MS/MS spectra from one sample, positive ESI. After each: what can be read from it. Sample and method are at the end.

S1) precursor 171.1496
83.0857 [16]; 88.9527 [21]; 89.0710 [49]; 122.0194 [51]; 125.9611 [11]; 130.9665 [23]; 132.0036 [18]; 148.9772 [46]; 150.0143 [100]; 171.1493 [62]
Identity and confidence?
Tentative composition C9H19N2O+. This spectrum alone may not be enough to confirm it. Much of the strong signal is not assigned to this ion. RT = 2.1 min

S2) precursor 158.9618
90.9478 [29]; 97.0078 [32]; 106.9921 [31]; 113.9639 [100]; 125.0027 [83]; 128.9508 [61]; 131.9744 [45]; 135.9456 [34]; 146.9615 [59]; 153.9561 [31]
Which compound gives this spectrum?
Likely inorganic or metal-containing ion. RT = 2.1 min

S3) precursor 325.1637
89.0597 [32] [C4H9O2+]; 97.0655 [5] [C6H9O+]; 101.0608 [18] [C5H9O2+]; 115.0756 [34] [C6H11O2+]; 130.8444 [3]; 133.0870 [5] [C6H13O3+ (loss of C9H13NaO3)]; 274.9118 [3]; 298.2233 [3]; 307.1562 [6]; 325.1626 [100] [precursor]
Which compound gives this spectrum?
Tentative composition C15H26NaO6+. RT = 2.1 min

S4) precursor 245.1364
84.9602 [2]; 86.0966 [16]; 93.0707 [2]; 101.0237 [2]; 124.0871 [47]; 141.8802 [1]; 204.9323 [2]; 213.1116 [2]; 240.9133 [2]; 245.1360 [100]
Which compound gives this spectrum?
By mass alone: 86.0966 C5H12N+. Often a marker: 86.0966 (leucine or isoleucine immonium); isomers are possible. RT = 2.0 min

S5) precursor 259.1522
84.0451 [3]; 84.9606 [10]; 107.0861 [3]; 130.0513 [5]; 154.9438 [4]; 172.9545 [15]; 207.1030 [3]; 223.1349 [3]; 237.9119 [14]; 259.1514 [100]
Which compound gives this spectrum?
By mass alone: 107.0861 C8H11+, 84.0451 C4H6NO+. Often a marker: 84.0451 (glutamate or glutamine fragment); isomers are possible. RT = 2.1 min

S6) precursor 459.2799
87.0366 [4]; 87.0449 [6] [C4H7O2+]; 89.0598 [100] [C4H9O2+ (*CCOCCO)]; 103.0400 [18] [C4H7O3+]; 123.1181 [8]; 133.0861 [62] [C6H13O3+ (*CCOCCOCCO)]; 159.0663 [6] [C7H11O4+]; 177.1143 [7]; 216.1233 [53]; 293.2583 [4]
Which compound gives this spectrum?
[M+H]+ of C20H42O11, probably decaethylene glycol, OCCOCCOCCOCCOCCOCCOCCOCCOCCOCCO. This scan alone may not settle the call. RT = 2.2 min.
Chance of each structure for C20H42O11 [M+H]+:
- decaethylene glycol, OCCOCCOCCOCCOCCOCCOCCOCCOCCOCCO (0.70)
- none of these (0.30)

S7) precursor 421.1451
137.0484 [4]; 140.0697 [8]; 153.0442 [4]; 153.0561 [4]; 181.0376 [14] [C8H7NO4+•]; 196.0604 [62] [C9H10NO4+]; 197.0660 [9]; 224.0555 [100] [C10H10NO5+ (loss of C6H15NO6)]; 225.0629 [13] [C10H11NO5+•]; 242.0665 [15] [C10H12NO6+ (loss of C6H13NO5)]
What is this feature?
[M+NH4]+ of C16H21NO11; probably COc1ccc2c(c1OC)OC(OC1OC(CO)C(O)C(O)C1O)C(=O)N2O or a near isomer. RT = 2.0 min.
Chance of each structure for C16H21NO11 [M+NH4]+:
- COc1ccc2c(c1OC)OC(OC1OC(CO)C(O)C(O)C1O)C(=O)N2O (0.72)
- none of these (0.28)

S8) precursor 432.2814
87.0442 [5] [C4H7O2+]; 89.0598 [100] [C4H9O2+ (*CCOCCO)]; 90.0631 [5]; 133.0860 [75] [C6H13O3+ (*CCOCCOCCO)]; 134.0892 [5]; 177.1123 [20] [C8H17O4+ (*CCOCCOCCOCCO)]; 178.1154 [2]; 221.1386 [3]; 415.2541 [17] [C18H39O10+ (loss of NH3)]; 416.2574 [4]
Annotation?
[M+NH4]+ of C18H38O10, probably Nonaethylene glycol, OCCOCCOCCOCCOCCOCCOCCOCCOCCO. Class: Organooxygen compounds. RT = 2.1 min.
Chance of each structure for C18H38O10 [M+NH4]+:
- Nonaethylene glycol, OCCOCCOCCOCCOCCOCCOCCOCCOCCO (0.88)
- none of these (0.12)

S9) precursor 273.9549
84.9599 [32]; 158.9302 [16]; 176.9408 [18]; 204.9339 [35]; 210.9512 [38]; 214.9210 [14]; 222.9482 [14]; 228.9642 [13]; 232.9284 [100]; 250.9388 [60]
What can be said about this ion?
Likely inorganic or metal-containing ion. RT = 2.1 min

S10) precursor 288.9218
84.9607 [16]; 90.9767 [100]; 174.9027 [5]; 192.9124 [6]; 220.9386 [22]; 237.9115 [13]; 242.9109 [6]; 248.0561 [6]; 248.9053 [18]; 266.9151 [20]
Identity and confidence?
Likely inorganic or metal-containing ion. RT = 2.1 min

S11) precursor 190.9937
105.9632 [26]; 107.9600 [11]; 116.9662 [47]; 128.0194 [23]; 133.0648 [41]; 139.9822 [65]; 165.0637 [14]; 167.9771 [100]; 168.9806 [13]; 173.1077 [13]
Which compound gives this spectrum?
Likely inorganic or metal-containing ion. RT = 2.1 min

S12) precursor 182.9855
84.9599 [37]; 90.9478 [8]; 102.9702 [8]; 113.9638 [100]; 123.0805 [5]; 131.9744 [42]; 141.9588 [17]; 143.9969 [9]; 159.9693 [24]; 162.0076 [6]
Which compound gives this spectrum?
Likely inorganic or metal-containing ion. RT = 2.2 min

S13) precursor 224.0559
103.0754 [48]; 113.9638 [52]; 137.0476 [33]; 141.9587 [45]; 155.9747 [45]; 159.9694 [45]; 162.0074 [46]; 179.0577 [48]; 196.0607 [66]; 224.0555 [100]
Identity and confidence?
Tentative composition C10H10NO5+. Possibly formed in the source. Much of the strong signal is not assigned to this ion. RT = 2.0 min

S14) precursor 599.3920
84.0808 [43] [C5H10N+]; 123.1171 [29] [C9H15+]; 159.0674 [21] [C10H9NO+•]; 184.1700 [87] [C11H22NO+]; 202.1095 [10] [C12H14N2O+•]; 216.1233 [97] [C10H18NO4+]; 285.1838 [9] [C19H25O2+]; 298.2011 [55] [C16H28NO4+]; 299.2095 [9]; 599.3913 [100] [precursor]
Identity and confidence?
Tentative composition C31H55N2O9+. RT = 2.1 min

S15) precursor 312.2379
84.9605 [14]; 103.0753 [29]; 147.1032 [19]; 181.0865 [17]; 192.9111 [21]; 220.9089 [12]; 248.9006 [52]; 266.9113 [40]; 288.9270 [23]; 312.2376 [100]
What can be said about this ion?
No confident match or formula. RT = 2.2 min

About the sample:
Source: Zea mays
Mass spectrometer: Q-Exactive
Preparation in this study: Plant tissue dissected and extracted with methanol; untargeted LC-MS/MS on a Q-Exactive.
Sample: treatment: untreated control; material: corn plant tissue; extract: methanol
Project: Corn-Bacillus Interaction V
Tags: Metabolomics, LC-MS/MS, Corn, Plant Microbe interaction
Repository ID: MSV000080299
